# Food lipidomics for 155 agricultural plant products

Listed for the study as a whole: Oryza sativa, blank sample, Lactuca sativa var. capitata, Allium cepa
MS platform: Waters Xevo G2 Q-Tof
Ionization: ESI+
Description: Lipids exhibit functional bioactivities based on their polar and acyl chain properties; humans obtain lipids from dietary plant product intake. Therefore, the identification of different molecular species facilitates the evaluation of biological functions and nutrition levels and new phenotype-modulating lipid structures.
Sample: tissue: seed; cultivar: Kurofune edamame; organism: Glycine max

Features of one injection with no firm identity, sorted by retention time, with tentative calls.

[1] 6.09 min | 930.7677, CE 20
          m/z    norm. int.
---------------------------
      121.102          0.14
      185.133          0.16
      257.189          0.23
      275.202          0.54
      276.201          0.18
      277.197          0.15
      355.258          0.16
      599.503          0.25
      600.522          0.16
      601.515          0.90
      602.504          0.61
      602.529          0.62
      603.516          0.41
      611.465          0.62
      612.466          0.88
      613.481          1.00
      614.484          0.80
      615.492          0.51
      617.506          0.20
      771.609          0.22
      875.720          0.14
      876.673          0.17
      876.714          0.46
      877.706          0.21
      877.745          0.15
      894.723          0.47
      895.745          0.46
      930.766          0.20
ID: Best ion formula, uncertain: C57H102NO8+. What was isolated is the M+2 isotope of that ion.

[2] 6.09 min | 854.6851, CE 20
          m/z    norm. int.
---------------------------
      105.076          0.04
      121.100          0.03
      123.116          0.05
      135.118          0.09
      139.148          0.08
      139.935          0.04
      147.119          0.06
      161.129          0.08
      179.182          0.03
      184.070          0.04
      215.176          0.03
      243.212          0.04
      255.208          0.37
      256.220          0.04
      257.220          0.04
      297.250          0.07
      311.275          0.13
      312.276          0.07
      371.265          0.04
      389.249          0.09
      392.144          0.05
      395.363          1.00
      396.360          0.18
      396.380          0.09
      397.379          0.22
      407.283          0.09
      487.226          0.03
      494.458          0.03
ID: Composition C53H92NO7+; not identified further. Some main peaks are unassigned, so the spectrum may be mixed.

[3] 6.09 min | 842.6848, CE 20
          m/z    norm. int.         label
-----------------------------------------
      110.104          0.09
      121.100          0.04
      147.115          0.07
      149.137          0.06
      151.150          0.04
      161.129          0.16
      161.140          0.05
      162.129          0.04
      184.066          0.13
      189.163          0.05     C14H21+
      229.198          0.05
      243.209          0.04     C18H27+
      257.231          0.10
      259.235          0.03
      261.253          0.03
      273.253          0.07
      285.213          0.04
      301.272          0.03
      383.366          1.00     C28H47+
      384.356          0.11
      384.371          0.32
      390.276          0.03
      543.400          0.05
      543.445          0.04
      544.430          0.16
      589.516          0.03
      603.517          0.05   C35H71O7+
      807.647          0.03
ID: [M+NH4]+ of C52H88O7; probably CCCCCC=CCC=CCCCCCCCC(=O)OCC1OC(OC2CCC3(C)C(=CCC4C3CCC3(C)C(C(C)CCC(C)C(C)C)CCC43)C2)C(O)C(O)C1O or a near isomer. Likely class: Steroids and steroid derivatives. (p = 0.85).
Possible structures for C52H88O7 [M+NH4]+ (probability): CCCCCC=CCC=CCCCCCCCC(=O)OCC1OC(OC2CCC3(C)C(=CCC4C3CCC3(C)C(C(C)CCC(C)C(C)C)CCC43)C2)C(O)C(O)C1O: 0.15 | CCCCCCCC=CCCCCCCCC(=O)OCC1OC(OC2CCC3(C)C(=CCC4C3CCC3(C)C(C(C)C=CC(CC)C(C)C)CCC43)C2)C(O)C(O)C1O: 0.08 | CCCCCCCCC=CCCCCCCCC(=O)OCC1OC(OC2CCC3(C)C(=CCC4C3CCC3(C)C(C(C)C=CC(C)C(C)C)CCC43)C2)C(O)C(O)C1O: 0.06 | CCCCCCC=CCC=CCCCCCCCC(=O)OCC1OC(OC2CCC3(C)C(=CCC4C3CCC3(C)C(C(C)CCCC(C)C)CCC43)C2)C(O)C(O)C1O: 0.04 | other: 0.67

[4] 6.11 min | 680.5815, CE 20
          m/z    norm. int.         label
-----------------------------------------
      107.084          0.01
      109.101          0.03
      111.118          0.02
      121.102          0.03
      123.118          0.01
      135.116          0.04
      149.133          0.03
      247.242          0.03
      265.254          0.08    C18H33O+
      266.256          0.01
      381.261          0.04
      381.300          1.00   C23H41O4+
      382.300          0.30
      383.309          0.04
      603.537          0.21 C39H71O4+ (C2H7NO2 lost)
      604.537          0.09
      605.533          0.02
      680.572          0.03
ID: Ion C41H78NO6+, likely [M+NH4]+ of C41H74O6; structure open. Likely class: Glycerolipids. (p = 0.99)

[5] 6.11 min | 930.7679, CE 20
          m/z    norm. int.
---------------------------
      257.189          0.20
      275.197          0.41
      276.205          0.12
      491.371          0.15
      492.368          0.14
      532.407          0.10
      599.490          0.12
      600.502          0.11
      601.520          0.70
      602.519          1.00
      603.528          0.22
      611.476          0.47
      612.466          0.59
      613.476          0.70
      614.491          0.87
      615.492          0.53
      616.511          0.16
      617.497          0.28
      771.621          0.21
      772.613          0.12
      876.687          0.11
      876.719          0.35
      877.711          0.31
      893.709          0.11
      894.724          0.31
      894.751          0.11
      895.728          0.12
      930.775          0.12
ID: Best ion formula, uncertain: C57H102NO8+. What was isolated is the M+2 isotope of that ion. (p = 0.86)

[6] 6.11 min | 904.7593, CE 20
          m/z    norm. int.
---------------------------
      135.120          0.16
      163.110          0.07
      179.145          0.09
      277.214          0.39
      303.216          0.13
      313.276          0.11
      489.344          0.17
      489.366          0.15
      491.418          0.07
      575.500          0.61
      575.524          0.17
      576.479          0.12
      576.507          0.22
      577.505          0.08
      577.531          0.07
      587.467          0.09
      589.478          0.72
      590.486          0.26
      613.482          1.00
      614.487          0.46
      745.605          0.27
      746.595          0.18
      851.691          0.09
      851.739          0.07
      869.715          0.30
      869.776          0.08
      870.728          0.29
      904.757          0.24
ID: Best ion formula, uncertain: C55H102NO8+. A better scan would help confirm this.

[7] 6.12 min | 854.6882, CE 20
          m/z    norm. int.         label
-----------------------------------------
      119.080          0.04
      135.118          0.06     C10H15+
      139.148          0.05     C10H19+
      147.117          0.05     C11H15+
      149.125          0.27
      161.131          0.06
      177.167          0.04
      215.183          0.06
      241.196          0.06     C18H25+
      255.186          0.08
      255.204          0.04
      255.215          0.09
      256.215          0.03
      257.221          0.07
      261.267          0.03
      263.272          0.06     C19H35+
      299.270          0.03
      305.225          0.05     C23H29+
      311.280          0.09
      351.038          0.04
      371.280          0.03
      389.266          0.07
      395.366          0.37     C29H47+
      396.374          0.08
      397.381          1.00     C29H49+
      398.385          0.21
      407.279          0.06   C24H39O5+
      425.296          0.03
ID: Best ion formula, uncertain: C53H92NO7+. Likely class: Steroids and steroid derivatives. (p = 0.61)

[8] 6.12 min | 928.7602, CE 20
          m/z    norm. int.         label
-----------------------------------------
      109.100          0.10      C8H13+
      121.100          0.10      C9H13+
      135.116          0.09     C10H15+
      159.112          0.10
      185.131          0.10
      257.190          0.23    C18H25O+
      275.198          0.31
      489.359          0.10   C30H49O5+
      491.372          0.26   C30H51O5+
      531.406          0.10   C33H55O5+
      599.506          0.28   C39H67O4+
      601.520          1.00   C39H69O4+
      602.521          0.45
      603.524          0.09
      611.465          0.75   C39H63O5+
      612.469          0.33
      613.482          0.84   C39H65O5+
      614.483          0.35
      615.499          0.30   C39H67O5+
      616.498          0.10
      771.613          0.19   C48H83O7+
      875.710          0.50 C57H95O6+ (2 H2O + NH3 lost)
      876.717          0.39  C57H96O6+•
      893.723          0.31 C57H97O7+ (H2O + NH3 lost)
      894.720          0.14 C56H96NO7+ (CH6O lost)
      894.752          0.10
      895.741          0.12
      928.752          0.20 C57H102NO8+ precursor
ID: Best ion formula, uncertain: C57H102NO8+.

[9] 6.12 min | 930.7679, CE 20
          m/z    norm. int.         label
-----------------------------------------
      257.188          0.27
      275.200          0.27   C18H27O2+
      276.207          0.16  C18H28O2+•
      491.369          0.26     C37H47+
      492.373          0.15    C37H48+•
      599.484          0.20
      600.486          0.24  C34H66NO7+
      600.519          0.21  C35H70NO6+
      601.517          0.76   C39H69O4+
      602.522          1.00
      603.517          0.14   C35H71O7+
      603.550          0.18
      611.443          0.15 C34H61NO8+•
      611.469          0.40
      612.472          0.54  C39H64O5+•
      613.482          0.85   C39H65O5+
      614.486          0.53
      615.503          0.46
      616.498          0.35
      771.600          0.17 C47H81NO7+•
      772.582          0.14  C47H80O8+•
      772.623          0.18  C48H84O7+•
      875.708          0.16
      876.716          0.62  C57H96O6+•
      877.715          0.14
      894.726          0.37  C57H98O7+•
      895.727          0.23
      897.747          0.14
ID: Composition C57H104NO8+; not identified further. Likely class: Glycerolipids. A better scan would help confirm this. (p = 0.95)

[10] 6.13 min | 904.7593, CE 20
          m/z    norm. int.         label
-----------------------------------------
      109.100          0.09
      151.112          0.09    C10H15O+
      277.216          0.55   C18H29O2+
      278.219          0.10
      313.275          0.10   C19H37O3+
      489.359          0.31   C30H49O5+
      575.502          0.76   C37H67O4+
      576.501          0.22  C36H66NO4+
      576.524          0.17
      577.517          0.19   C37H69O4+
      588.460          0.10  C36H62NO5+
      589.481          0.75   C37H65O5+
      590.482          0.37
      591.490          0.09
      613.484          1.00
      614.456          0.10
      614.490          0.40
      615.486          0.13
      745.584          0.28 C45H79NO7+•
      745.613          0.26
      746.594          0.22  C45H80NO7+
      755.623          0.13
      851.720          0.11 C51H97NO8+•
      852.707          0.19 C54H94NO6+ (CH8O2 lost)
      869.729          0.42
      870.727          0.21  C55H98O7+•
      871.716          0.11
      904.772          0.14
ID: Composition C55H102NO8+; not identified further. (p = 0.99)

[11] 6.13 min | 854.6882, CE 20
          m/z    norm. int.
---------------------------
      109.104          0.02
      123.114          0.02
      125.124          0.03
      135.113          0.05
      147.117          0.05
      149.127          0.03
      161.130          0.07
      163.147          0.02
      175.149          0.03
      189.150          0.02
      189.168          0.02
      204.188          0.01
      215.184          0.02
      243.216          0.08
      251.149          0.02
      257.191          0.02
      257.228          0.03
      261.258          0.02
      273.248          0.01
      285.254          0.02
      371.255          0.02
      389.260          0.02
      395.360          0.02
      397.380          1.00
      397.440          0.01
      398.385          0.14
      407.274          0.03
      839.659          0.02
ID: Best ion formula, uncertain: C53H92NO7+. A better scan would help confirm this.

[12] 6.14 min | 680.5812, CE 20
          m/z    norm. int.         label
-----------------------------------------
      109.102          0.04
      111.119          0.01
      117.052          0.01
      121.100          0.03
      123.117          0.02
      135.116          0.03
      149.128          0.01
      149.137          0.01
      151.145          0.02
      247.240          0.02
      265.250          0.07
      381.298          1.00   C23H41O4+
      382.303          0.25
      383.305          0.08
      603.534          0.17 C39H71O4+ (C2H7NO2 lost)
      604.535          0.10
      663.553          0.02
      680.582          0.02 C41H78NO6+ precursor
ID: Ion C41H78NO6+, likely [M+NH4]+ of C41H74O6; structure open. Likely class: Glycerolipids. (p = 0.99)

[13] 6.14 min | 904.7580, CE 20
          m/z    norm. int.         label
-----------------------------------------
      151.114          0.11
      221.184          0.06
      239.236          0.07    C16H31O+
      263.235          0.07
      277.214          0.39
      313.275          0.11   C19H37O3+
      489.353          0.25     C37H45+
      490.356          0.10
      575.503          0.72   C37H67O4+
      576.504          0.26
      577.517          0.16   C37H69O4+
      587.470          0.08   C37H63O5+
      589.482          0.63   C37H65O5+
      590.485          0.28
      591.486          0.06
      613.481          1.00
      614.488          0.47  C39H66O5+•
      615.491          0.09
      745.583          0.16 C45H79NO7+•
      745.617          0.19
      746.596          0.15  C45H80NO7+
      755.631          0.07
      851.717          0.18 C55H95O6+ (2 H2O + NH3 lost)
      852.712          0.10 C54H94NO6+ (CH8O2 lost)
      869.693          0.10
      869.725          0.27 C55H97O7+ (H2O + NH3 lost)
      870.724          0.20
      904.754          0.23 C55H102NO8+ precursor
ID: Best ion formula, uncertain: C55H102NO8+.

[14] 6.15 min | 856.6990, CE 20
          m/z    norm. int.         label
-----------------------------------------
      109.103          0.03
      121.101          0.02
      135.114          0.08
      147.119          0.06
      149.134          0.03
      161.132          0.07     C12H17+
      163.146          0.02
      175.147          0.04
      189.166          0.02
      203.180          0.02
      215.180          0.03
      217.197          0.01
      229.198          0.02
      243.209          0.06     C18H27+
      247.240          0.03
      257.227          0.02
      261.261          0.02
      287.272          0.01
      301.288          0.01
      371.255          0.02
      389.268          0.02
      397.289          0.02
      397.327          0.02
      397.382          1.00     C29H49+
      398.383          0.32
      399.385          0.04
      399.399          0.02
      407.284          0.03
ID: [M+NH4]+ of C53H90O7; a weak lead is CCCCCC=CCC=CCCCCCCCC(=O)OCC1OC(OC2CCC3(C)C(=CCC4C3CCC3(C)C(C(C)CCC(CC)C(C)C)CCC43)C2)C(O)C(O)C1O or something close to it. Likely class: Steroids and steroid derivatives. (p = 0.63).
Possible structures for C53H90O7 [M+NH4]+ (probability): CCCCCC=CCC=CCCCCCCCC(=O)OCC1OC(OC2CCC3(C)C(=CCC4C3CCC3(C)C(C(C)CCC(CC)C(C)C)CCC43)C2)C(O)C(O)C1O: 0.63 | CCCCCC=CCC=CCCCCCCCC(=O)OC1C(O)C(CO)OC(OC2CCC3(C)C(=CCC4C3CCC3(C)C(C(C)CCC(CC)C(C)C)CCC43)C2)C1O: 0.09 | other: 0.28

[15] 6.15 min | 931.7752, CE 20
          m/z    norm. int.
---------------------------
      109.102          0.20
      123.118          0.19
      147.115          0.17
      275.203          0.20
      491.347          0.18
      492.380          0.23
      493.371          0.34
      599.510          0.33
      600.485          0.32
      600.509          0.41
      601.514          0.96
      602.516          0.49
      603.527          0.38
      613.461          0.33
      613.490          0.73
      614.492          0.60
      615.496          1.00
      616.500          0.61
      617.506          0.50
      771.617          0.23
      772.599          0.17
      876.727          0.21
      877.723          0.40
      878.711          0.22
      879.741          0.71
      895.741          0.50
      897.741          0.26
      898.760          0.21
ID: Composition C57H104NO8+; not identified further. Likely class: Glycerolipids. What was isolated is the M+1 isotope of that ion. (p = 0.96)

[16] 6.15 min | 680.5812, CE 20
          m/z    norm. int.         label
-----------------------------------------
      109.086          0.01
      109.101          0.04      C8H13+
      111.118          0.01
      117.056          0.01
      121.101          0.03
      123.117          0.02
      135.118          0.04
      139.119          0.02
      149.133          0.03
      247.244          0.03
      265.254          0.10    C18H33O+
      339.295          0.01
      379.276          0.01
      381.249          0.01
      381.298          1.00   C23H41O4+
      382.301          0.26
      383.305          0.06
      603.479          0.02
      603.530          0.21
      604.541          0.10  C39H72O4+•
      605.543          0.03
      680.584          0.02 C41H78NO6+ precursor
ID: Ion C41H78NO6+, likely [M+NH4]+ of C41H74O6; structure open. Likely class: Glycerolipids. (p = 0.99)

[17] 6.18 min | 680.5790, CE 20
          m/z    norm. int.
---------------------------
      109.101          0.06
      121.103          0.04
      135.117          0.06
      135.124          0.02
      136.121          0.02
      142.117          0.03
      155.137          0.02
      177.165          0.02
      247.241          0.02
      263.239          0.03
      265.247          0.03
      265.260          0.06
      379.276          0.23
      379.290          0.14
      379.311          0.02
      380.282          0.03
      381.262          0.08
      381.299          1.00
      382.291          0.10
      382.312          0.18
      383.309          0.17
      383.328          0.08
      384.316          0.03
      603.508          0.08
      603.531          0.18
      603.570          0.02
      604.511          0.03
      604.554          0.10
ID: Best ion formula, uncertain: C41H78NO6+. A better scan would help confirm this.

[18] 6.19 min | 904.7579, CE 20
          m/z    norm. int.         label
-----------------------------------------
      109.104          0.05
      135.118          0.05     C10H15+
      151.111          0.07    C10H15O+
      151.157          0.05
      275.201          0.06   C18H27O2+
      277.215          0.29   C18H29O2+
      278.211          0.07  C17H28NO2+
      313.273          0.08   C19H37O3+
      489.353          0.30     C37H45+
      489.381          0.06
      490.357          0.16    C37H46+•
      575.499          0.86
      576.509          0.32  C37H68O4+•
      577.507          0.11
      577.528          0.12
      587.469          0.07   C37H63O5+
      589.482          0.54   C37H65O5+
      590.470          0.08
      590.494          0.13  C37H66O5+•
      613.481          1.00
      614.484          0.43
      615.494          0.12
      745.594          0.39   C46H81O7+
      746.598          0.19
      851.710          0.18 C55H95O6+ (2 H2O + NH3 lost)
      852.717          0.15  C55H96O6+•
      869.718          0.29 C55H97O7+ (H2O + NH3 lost)
      870.719          0.20 C54H96NO7+ (CH6O lost)
ID: Composition C55H102NO8+; not identified further. Likely class: Glycerolipids. (p = 0.99)

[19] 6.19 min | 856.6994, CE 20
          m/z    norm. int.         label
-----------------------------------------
      109.103          0.02
      125.128          0.02
      135.118          0.05
      147.118          0.05     C11H15+
      149.134          0.02
      161.132          0.06     C12H17+
      165.163          0.02
      175.139          0.02
      175.152          0.05
      189.164          0.03
      203.177          0.03
      215.182          0.02
      221.153          0.02
      229.195          0.02
      243.209          0.05
      257.230          0.02
      261.260          0.02
      287.269          0.02
      389.275          0.02
      397.339          0.03
      397.382          1.00     C29H49+
      398.386          0.31
      399.390          0.03
      407.281          0.02
      557.414          0.02
      559.432          0.03
      601.513          0.05
      602.528          0.02
ID: Ion C53H94NO7+, likely [M+NH4]+ of C53H90O7; structure open. Likely class: Steroids and steroid derivatives. A better scan would help confirm this. (p = 0.92).
Possible structures for C53H90O7 [M+NH4]+ (probability): CCCCCC=CCC=CCCCCCCCC(=O)OCC1OC(OC2CCC3(C)C(=CCC4C3CCC3(C)C(C(C)CCC(CC)C(C)C)CCC43)C2)C(O)C(O)C1O: 0.30 | Isofucosterol 3-O-[6-O-(9-Octadecenoyl)-b-glucopyranoside], CC=C(CCC(C)C1CCC2C3CC=C4CC(OC5OC(COC(=O)CCCCCCCC=CCCCCCCCC)C(O)C(O)C5O)CCC4(C)C3CCC12C)C(C)C: 0.07 | CCCCCCC=CCC=CCCCCCCCC(=O)OCC1OC(OC2CCC3(C)C(=CCC4C3CCC3(C)C(C(C)CCC(C)C(C)C)CCC43)C2)C(O)C(O)C1O: 0.07 | CCCCCCCCCC=CCCCCCCCC(=O)OCC1OC(OC2CCC3(C)C(=CCC4C3CCC3(C)C(C(C)C=CC(C)C(C)C)CCC43)C2)C(O)C(O)C1O: 0.05 | C=C(C)C(CC)CCC(C)C1CCC2C3CC=C4CC(OC5OC(COC(=O)CCCCCCCC=CCCCCCCCC)C(O)C(O)C5O)CCC4(C)C3CCC12C: 0.04 | other: 0.47
